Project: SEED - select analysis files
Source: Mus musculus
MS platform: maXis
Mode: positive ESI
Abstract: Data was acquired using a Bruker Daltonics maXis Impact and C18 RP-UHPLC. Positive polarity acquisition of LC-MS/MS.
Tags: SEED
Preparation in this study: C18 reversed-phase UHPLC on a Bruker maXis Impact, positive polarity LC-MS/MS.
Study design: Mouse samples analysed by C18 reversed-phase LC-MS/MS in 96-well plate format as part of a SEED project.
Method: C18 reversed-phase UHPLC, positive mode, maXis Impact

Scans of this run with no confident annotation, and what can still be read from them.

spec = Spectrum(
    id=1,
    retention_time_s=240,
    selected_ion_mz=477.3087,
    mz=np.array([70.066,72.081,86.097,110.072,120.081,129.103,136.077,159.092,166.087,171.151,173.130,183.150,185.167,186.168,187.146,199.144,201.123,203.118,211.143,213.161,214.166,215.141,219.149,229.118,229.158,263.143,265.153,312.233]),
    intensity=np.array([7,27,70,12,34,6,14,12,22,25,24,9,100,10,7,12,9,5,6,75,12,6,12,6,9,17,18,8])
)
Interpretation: Ion C25H41N4O5+, likely [M+H]+ of C25H40N4O5; structure open. Likely class: Polypeptides.
Candidates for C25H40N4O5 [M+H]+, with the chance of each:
10% CC(C)CC(N)C(=O)NC(C(=O)NC(C(=O)NC(Cc1ccccc1)C(=O)O)C(C)C)C(C)C (in silico)
4% CCC(C)C(N)C(=O)NC(C(=O)NC(C(=O)NC(Cc1ccccc1)C(=O)O)C(C)C)C(C)C (in silico)
3% CC(C)CC(NC(=O)C(N)C(C)C)C(=O)NC(C(=O)NC(Cc1ccccc1)C(=O)O)C(C)C (in silico)
83% not listed
Peak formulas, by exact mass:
70.066: C4H8N+
72.081: C4H10N+
86.097: C5H12N+
110.072: C5H8N3+
120.081: C8H10N+
129.103: C6H13N2O+
136.077: C8H10NO+
159.092: C10H11N2+
166.087: C9H12NO2+
171.151: C9H19N2O+
173.130: C8H17N2O2+
183.150: C10H19N2O+
185.167: C10H21N2O+
187.146: C9H19N2O2+
199.144: C10H19N2O2+
203.118: C12H15N2O+
211.143: C6H19N4O4+
213.161: C11H21N2O2+
215.141: C10H19N2O3+
229.118: C10H17N2O4+
229.158: C11H21N2O3+
263.143: C14H19N2O3+
265.153: C9H21N4O5+

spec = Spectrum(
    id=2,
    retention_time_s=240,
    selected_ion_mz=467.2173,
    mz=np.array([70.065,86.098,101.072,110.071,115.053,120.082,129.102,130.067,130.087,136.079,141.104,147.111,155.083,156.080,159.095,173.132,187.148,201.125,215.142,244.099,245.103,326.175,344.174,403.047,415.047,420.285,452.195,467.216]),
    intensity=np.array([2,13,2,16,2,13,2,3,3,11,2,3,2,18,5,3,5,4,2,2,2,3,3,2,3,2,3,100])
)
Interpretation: Ion C24H32N2NaO6+, likely [M+Na]+ of C24H32N2O6; structure open. This ion alone may not settle the call.
Peak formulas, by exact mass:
70.065: C4H8N+
86.098: C5H12N+
101.072: C4H9N2O+
120.082: C8H10N+
129.102: C6H13N2O+
130.067: C9H8N+
130.087: C6H12NO2+
141.104: C7H13N2O+
156.080: C9H11NNa+
244.099: C14H14NO3+
467.216: precursor

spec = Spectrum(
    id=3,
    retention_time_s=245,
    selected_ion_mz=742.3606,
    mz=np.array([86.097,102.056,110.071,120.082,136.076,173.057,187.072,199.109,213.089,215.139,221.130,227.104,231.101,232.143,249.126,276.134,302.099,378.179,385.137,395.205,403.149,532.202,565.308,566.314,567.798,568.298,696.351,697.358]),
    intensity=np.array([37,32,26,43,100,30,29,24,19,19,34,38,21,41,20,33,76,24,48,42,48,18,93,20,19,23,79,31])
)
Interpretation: Low-mass fragments fit 120.082 C8H10N+, 102.056 C4H8NO2+, 86.097 C5H12N+. Often a marker: 120.082 (phenylalanine immonium), 86.097 (leucine or isoleucine immonium); isomers are possible.

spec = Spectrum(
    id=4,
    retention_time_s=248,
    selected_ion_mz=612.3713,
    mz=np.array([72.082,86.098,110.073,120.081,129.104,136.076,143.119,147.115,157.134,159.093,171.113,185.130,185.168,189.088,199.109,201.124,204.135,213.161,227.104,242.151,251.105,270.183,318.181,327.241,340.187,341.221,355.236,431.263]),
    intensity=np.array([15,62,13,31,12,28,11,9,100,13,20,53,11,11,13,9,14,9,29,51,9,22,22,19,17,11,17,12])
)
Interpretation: Low-mass fragments fit 120.081 C8H10N+, 86.098 C5H12N+, 72.082 C4H10N+. Often a marker: 120.081 (phenylalanine immonium), 86.098 (leucine or isoleucine immonium); isomers are possible.

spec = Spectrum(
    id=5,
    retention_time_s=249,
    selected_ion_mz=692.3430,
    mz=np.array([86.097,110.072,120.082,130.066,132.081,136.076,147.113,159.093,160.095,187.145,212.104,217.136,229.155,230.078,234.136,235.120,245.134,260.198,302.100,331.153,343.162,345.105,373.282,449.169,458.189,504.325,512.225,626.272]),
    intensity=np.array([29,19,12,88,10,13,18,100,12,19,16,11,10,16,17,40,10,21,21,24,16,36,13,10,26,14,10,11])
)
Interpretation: Low-mass fragments fit 147.113 C6H15N2O2+, 130.066 C9H8N+, 120.082 C8H10N+, 86.097 C5H12N+. Often a marker: 130.066 (indole methylene), 86.097 (leucine or isoleucine immonium); isomers are possible.

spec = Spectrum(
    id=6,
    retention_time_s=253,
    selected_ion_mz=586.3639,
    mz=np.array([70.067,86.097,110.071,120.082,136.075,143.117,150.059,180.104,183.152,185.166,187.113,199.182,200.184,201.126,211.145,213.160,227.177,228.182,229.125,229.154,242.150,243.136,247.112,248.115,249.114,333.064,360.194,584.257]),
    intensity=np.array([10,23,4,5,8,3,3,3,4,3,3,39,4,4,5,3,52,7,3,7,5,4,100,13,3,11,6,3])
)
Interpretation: Low-mass fragments fit 120.082 C8H10N+, 86.097 C5H12N+, 70.067 C4H8N+. Often a marker: 86.097 (leucine or isoleucine immonium); isomers are possible.

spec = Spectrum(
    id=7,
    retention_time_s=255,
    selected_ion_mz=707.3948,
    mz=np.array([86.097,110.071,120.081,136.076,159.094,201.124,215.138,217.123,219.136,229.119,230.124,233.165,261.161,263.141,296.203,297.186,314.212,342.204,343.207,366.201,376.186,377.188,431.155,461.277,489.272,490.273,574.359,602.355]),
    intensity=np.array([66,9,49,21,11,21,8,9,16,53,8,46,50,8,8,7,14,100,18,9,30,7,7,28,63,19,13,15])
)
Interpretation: Ion C34H55N6O10+, likely [M+H]+ of C34H54N6O10; structure open.
Peak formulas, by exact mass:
86.097: C5H12N+
110.071: C5H8N3+
120.081: C8H10N+
136.076: C8H10NO+
159.094: C10H11N2+
201.124: C9H17N2O3+
217.123: C14H17O2+
261.161: C15H21N2O2+
263.141: C14H19N2O3+
296.203: C20H26NO+
431.155: C15H23N6O9+
602.355: C31H48N5O7+

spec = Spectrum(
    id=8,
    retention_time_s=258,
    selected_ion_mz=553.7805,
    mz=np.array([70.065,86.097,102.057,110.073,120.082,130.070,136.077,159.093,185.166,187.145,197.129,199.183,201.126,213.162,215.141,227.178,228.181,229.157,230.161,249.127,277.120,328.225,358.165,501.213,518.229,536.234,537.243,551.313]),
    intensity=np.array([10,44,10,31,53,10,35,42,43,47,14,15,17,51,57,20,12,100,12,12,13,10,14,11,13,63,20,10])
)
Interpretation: Low-mass fragments fit 120.082 C8H10N+, 86.097 C5H12N+, 70.065 C4H8N+. Often a marker: 120.082 (phenylalanine immonium), 86.097 (leucine or isoleucine immonium); isomers are possible.
